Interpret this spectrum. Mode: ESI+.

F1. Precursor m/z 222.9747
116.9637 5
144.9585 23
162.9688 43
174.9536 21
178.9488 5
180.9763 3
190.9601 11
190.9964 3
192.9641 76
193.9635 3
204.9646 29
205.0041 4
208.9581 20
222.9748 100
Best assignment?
Likely inorganic or metal-containing ion. Estimated probability 0.80. RT 1.1 min.

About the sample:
Organism listed for the study: Mus musculus
Mass spectrometer: Q Exactive HF
Study design: Metabolomic profiling of mouse pancreatic islets exposed to inorganic arsenic and its metabolites to find metabolic pathways linked to impaired insulin secretion and diabetes.
Project: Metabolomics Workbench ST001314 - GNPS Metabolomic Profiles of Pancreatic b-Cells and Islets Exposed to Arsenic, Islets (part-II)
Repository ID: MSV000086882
